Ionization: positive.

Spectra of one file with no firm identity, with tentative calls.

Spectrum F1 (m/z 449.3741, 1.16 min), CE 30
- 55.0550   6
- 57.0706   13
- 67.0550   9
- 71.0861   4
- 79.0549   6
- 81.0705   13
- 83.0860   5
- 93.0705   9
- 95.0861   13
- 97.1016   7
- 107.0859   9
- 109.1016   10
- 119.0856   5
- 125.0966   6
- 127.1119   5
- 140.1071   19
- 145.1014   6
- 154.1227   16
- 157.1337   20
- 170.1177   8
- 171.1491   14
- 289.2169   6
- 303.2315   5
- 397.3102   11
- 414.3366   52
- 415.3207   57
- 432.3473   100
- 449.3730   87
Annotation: Ion formula C27H49N2O3+; adduct and structure open.

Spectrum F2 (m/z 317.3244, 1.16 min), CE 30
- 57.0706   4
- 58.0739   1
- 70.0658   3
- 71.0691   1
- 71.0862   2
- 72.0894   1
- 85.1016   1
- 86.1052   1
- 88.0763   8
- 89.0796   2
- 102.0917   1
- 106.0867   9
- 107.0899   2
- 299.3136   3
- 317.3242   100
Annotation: Ion formula C19H42NO2+; adduct and structure open. The selected precursor is its M+1 isotope peak.

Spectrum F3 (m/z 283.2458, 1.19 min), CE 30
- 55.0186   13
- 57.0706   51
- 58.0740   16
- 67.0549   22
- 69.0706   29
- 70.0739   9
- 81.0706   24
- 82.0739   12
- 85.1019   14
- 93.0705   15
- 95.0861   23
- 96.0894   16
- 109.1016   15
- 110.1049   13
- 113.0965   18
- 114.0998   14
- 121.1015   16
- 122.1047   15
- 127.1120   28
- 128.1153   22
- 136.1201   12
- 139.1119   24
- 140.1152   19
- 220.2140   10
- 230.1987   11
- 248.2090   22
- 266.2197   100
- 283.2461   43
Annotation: Best ion formula, uncertain: C17H32NO2+. The selected precursor is its M+1 isotope peak.

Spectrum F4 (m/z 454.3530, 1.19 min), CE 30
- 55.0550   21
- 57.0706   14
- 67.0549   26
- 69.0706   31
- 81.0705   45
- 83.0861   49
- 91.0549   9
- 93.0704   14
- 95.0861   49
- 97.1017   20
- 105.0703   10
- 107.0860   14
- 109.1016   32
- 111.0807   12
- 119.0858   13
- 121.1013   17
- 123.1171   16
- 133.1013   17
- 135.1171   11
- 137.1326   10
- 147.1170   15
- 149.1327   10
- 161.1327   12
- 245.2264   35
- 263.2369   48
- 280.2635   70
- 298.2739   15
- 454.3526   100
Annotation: Likely formula C26H47NO5 ([M+H]+, ion C26H48NO5+). Likely class: Fatty Acyls.
Peaks: 454.3526 = precursor; 280.2635 = C18H34NO+; 245.2264 = C18H29+; 161.1327 = C12H17+; 149.1327 = C11H17+; 147.1170 = C11H15+; 137.1326 = C10H17+; 135.1171 = C10H15+; 133.1013 = C10H13+; 123.1171 = C9H15+; 121.1013 = C9H13+; 119.0858 = C9H11+; 111.0807 = C7H11O+; 109.1016 = C8H13+; 107.0860 = C8H11+; 105.0703 = C8H9+; 97.1017 = C7H13+; 95.0861 = C7H11+; 93.0704 = C7H9+; 91.0549 = C7H7+; 83.0861 = C6H11+; 81.0705 = C6H9+; 69.0706 = C5H9+; 67.0549 = C5H7+; 57.0706 = C4H9+; 55.0550 = C4H7+

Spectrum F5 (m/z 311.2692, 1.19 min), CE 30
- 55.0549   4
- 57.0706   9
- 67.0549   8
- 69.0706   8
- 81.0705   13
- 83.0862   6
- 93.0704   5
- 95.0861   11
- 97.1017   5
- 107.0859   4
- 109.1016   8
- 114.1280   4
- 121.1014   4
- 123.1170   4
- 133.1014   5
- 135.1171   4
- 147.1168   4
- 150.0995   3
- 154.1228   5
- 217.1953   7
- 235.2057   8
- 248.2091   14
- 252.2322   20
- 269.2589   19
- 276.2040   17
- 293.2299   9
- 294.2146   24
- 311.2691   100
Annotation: Ion formula C18H35N2O2+; adduct and structure open. This ion alone may not settle the call.
Peaks: 311.2691 = precursor; 269.2589 = C16H33N2O+ (C2H2O lost); 252.2322 = C16H30NO+ (C2H5NO lost); 235.2057 = C16H27O+ (C2H8N2O lost); 217.1953 = C16H25+ (C2H10N2O2 lost); 154.1228 = C9H16NO+; 147.1168 = C11H15+; 135.1171 = C10H15+; 133.1014 = C10H13+; 123.1170 = C9H15+; 121.1014 = C9H13+; 114.1280 = C7H16N+; 109.1016 = C8H13+; 107.0859 = C8H11+; 97.1017 = C7H13+; 95.0861 = C7H11+; 93.0704 = C7H9+; 83.0862 = C6H11+; 81.0705 = C6H9+; 69.0706 = C5H9+; 67.0549 = C5H7+; 57.0706 = C4H9+; 55.0549 = C4H7+

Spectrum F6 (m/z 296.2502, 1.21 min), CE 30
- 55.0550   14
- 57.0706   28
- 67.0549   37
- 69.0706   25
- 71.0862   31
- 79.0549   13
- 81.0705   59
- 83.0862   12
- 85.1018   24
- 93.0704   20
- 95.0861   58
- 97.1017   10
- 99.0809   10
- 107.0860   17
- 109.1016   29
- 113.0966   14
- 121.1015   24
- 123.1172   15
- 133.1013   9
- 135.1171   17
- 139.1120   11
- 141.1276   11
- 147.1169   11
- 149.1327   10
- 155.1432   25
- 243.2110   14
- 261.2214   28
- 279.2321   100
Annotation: By mass alone: 95.0861 C7H11+, 93.0704 C7H9+, 85.1018 C6H13+, 83.0862 C6H11+, 81.0705 C6H9+, 79.0549 C6H7+, 71.0862 C5H11+, 69.0706 C5H9+, 67.0549 C5H7+. No confident formula. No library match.

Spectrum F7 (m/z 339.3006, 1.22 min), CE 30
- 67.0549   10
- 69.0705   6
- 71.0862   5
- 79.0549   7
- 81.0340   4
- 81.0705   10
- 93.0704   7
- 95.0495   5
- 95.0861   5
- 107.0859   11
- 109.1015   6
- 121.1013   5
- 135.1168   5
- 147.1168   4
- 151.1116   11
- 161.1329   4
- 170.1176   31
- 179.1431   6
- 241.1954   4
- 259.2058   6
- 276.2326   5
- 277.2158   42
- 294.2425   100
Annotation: Precursor loses C2H7N to 294.2425. By mass alone: 135.1168 C10H15+, 109.1015 C8H13+, 107.0859 C8H11+, 95.0861 C7H11+, 95.0495 C6H7O+, 93.0704 C7H9+, 81.0705 C6H9+, 79.0549 C6H7+, 69.0705 C5H9+, 67.0549 C5H7+. No confident formula. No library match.

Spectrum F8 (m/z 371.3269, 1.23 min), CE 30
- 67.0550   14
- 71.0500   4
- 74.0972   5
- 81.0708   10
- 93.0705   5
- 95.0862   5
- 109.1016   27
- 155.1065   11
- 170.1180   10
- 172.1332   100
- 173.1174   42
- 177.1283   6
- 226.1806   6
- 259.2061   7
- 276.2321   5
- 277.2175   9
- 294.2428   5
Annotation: By mass alone: 173.1174 C9H17O3+, 170.1180 C9H16NO2+, 109.1016 C8H13+. No confident formula. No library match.

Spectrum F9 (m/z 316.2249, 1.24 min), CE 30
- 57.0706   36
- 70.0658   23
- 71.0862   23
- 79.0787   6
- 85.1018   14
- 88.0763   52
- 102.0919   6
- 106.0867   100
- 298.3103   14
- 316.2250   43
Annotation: Tentatively the lipid FA 18:3;O amide (C18H31NO2, [M+Na]+). This ion alone may not settle the call.
Peaks: 316.2250 = precursor; 106.0867 = C4H12NO2+; 102.0919 = C5H12NO+; 88.0763 = C4H10NO+; 85.1018 = C6H13+; 71.0862 = C5H11+; 70.0658 = C4H8N+; 57.0706 = C4H9+

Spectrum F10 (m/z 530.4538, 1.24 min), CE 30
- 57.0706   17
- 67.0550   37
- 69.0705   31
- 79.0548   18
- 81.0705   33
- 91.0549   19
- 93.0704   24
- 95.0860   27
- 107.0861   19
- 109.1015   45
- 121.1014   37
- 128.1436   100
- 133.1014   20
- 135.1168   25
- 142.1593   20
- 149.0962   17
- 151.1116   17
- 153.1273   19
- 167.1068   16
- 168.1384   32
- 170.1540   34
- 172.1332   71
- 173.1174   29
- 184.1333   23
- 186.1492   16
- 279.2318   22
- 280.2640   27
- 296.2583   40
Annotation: By mass alone: 173.1174 C9H17O3+, 149.0962 C10H13O+, 142.1593 C9H20N+, 135.1168 C10H15+, 133.1014 C10H13+, 128.1436 C8H18N+, 121.1014 C9H13+, 109.1015 C8H13+, 107.0861 C8H11+, 95.0860 C7H11+, 93.0704 C7H9+, 91.0549 C7H7+, 81.0705 C6H9+, 79.0548 C6H7+, 69.0705 C5H9+, 57.0706 C4H9+. No confident formula. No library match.

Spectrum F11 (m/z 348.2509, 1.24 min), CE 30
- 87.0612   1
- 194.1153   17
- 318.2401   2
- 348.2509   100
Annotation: Best ion formula, uncertain: C19H35NNaO3+.
Peaks: 348.2509 = precursor; 194.1153 = C9H17NNaO2+

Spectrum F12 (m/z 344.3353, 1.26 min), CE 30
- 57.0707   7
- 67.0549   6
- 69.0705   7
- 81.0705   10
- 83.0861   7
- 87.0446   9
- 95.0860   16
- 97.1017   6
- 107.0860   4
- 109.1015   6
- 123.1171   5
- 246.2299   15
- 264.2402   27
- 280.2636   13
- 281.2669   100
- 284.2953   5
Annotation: By mass alone: 123.1171 C9H15+, 109.1015 C8H13+, 97.1017 C7H13+, 95.0860 C7H11+, 87.0446 C4H7O2+, 83.0861 C6H11+, 81.0705 C6H9+, 69.0705 C5H9+, 67.0549 C5H7+. No confident formula. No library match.

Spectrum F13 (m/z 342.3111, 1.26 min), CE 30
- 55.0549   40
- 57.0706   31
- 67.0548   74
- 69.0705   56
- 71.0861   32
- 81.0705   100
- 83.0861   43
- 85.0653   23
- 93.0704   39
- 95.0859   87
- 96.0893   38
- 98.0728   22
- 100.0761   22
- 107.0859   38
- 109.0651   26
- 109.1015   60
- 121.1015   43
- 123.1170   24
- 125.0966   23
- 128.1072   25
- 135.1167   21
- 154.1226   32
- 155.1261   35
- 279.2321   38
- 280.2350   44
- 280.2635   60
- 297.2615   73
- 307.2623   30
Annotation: By mass alone: 128.1072 C7H14NO+, 125.0966 C8H13O+, 123.1170 C9H15+, 121.1015 C9H13+, 109.1015 C8H13+, 109.0651 C7H9O+, 107.0859 C8H11+, 100.0761 C5H10NO+, 95.0859 C7H11+, 93.0704 C7H9+, 85.0653 C5H9O+, 83.0861 C6H11+, 81.0705 C6H9+, 71.0861 C5H11+, 69.0705 C5H9+, 67.0548 C5H7+, 55.0549 C4H7+. No confident formula. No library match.

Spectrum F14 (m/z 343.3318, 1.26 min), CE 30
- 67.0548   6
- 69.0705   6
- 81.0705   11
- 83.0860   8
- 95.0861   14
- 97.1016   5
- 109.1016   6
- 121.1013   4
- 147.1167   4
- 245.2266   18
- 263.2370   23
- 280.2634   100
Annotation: By mass alone: 109.1016 C8H13+, 95.0861 C7H11+, 83.0860 C6H11+, 81.0705 C6H9+, 69.0705 C5H9+, 67.0548 C5H7+. No confident formula. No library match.

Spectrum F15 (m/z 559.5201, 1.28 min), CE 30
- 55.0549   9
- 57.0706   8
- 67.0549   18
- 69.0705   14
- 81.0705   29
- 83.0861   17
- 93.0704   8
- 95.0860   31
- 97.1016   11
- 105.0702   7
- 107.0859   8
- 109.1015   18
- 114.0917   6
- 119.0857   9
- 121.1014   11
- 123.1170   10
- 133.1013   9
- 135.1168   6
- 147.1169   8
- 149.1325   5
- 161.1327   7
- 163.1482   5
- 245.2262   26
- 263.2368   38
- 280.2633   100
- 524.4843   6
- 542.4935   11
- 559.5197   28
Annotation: Ion formula C36H67N2O2+; adduct and structure open.
Peaks: 559.5197 = precursor; 542.4935 = C36H64NO2+ (NH3 lost); 524.4843 = C36H62NO+ (H2O + NH3 lost); 163.1482 = C12H19+; 161.1327 = C12H17+; 149.1325 = C11H17+; 147.1169 = C11H15+; 135.1168 = C10H15+; 133.1013 = C10H13+; 123.1170 = C9H15+; 121.1014 = C9H13+; 119.0857 = C9H11+; 114.0917 = C6H12NO+; 109.1015 = C8H13+; 107.0859 = C8H11+; 105.0702 = C8H9+; 97.1016 = C7H13+; 95.0860 = C7H11+; 93.0704 = C7H9+; 83.0861 = C6H11+; 81.0705 = C6H9+; 69.0705 = C5H9+; 67.0549 = C5H7+; 57.0706 = C4H9+; 55.0549 = C4H7+

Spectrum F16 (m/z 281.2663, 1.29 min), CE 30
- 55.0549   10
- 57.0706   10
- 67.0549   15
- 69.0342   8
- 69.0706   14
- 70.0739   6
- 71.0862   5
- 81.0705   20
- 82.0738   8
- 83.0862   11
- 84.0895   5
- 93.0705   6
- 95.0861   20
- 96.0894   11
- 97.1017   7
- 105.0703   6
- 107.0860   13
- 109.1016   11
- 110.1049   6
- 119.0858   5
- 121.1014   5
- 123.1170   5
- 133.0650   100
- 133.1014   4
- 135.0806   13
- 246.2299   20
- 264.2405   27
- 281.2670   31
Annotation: Ion formula C18H34NO+; adduct and structure open. The selected precursor is its M+1 isotope peak.

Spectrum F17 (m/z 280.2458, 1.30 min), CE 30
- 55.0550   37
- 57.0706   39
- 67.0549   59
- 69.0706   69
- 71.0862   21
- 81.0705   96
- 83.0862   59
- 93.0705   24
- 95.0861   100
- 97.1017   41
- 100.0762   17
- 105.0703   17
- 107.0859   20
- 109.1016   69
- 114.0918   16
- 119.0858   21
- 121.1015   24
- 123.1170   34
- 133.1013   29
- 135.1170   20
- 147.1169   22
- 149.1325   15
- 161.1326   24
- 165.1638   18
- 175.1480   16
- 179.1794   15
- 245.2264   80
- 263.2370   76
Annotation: By mass alone: 71.0862 C5H11+, 69.0706 C5H9+, 67.0549 C5H7+. No confident formula. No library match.

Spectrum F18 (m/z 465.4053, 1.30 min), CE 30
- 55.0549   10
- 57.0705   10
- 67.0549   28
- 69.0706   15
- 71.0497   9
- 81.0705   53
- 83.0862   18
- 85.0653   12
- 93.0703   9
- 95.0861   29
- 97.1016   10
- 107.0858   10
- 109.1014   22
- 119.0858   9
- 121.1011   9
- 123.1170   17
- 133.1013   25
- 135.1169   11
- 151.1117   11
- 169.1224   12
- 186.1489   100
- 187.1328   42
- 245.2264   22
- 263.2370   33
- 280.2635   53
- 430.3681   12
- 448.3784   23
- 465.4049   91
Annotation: By mass alone: 169.1224 C10H17O2+, 135.1169 C10H15+, 133.1013 C10H13+, 123.1170 C9H15+, 121.1011 C9H13+, 119.0858 C9H11+, 109.1014 C8H13+, 107.0858 C8H11+, 97.1016 C7H13+, 95.0861 C7H11+, 93.0703 C7H9+, 85.0653 C5H9O+, 83.0862 C6H11+, 81.0705 C6H9+, 71.0497 C4H7O+, 69.0706 C5H9+, 67.0549 C5H7+, 57.0705 C4H9+, 55.0549 C4H7+. No confident formula. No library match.

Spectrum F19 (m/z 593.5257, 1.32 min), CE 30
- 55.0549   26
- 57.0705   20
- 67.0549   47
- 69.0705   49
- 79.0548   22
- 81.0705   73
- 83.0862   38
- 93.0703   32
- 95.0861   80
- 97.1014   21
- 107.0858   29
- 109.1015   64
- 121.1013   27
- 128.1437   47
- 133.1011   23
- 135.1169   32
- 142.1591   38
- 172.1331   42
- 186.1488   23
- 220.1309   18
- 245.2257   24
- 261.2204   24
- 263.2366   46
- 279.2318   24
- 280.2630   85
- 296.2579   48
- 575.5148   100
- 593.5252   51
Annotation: By mass alone: 142.1591 C9H20N+, 135.1169 C10H15+, 133.1011 C10H13+, 128.1437 C8H18N+, 121.1013 C9H13+, 109.1015 C8H13+, 107.0858 C8H11+, 97.1014 C7H13+, 95.0861 C7H11+, 93.0703 C7H9+, 83.0862 C6H11+, 81.0705 C6H9+, 79.0548 C6H7+, 69.0705 C5H9+, 67.0549 C5H7+, 57.0705 C4H9+, 55.0549 C4H7+. No confident formula. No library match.
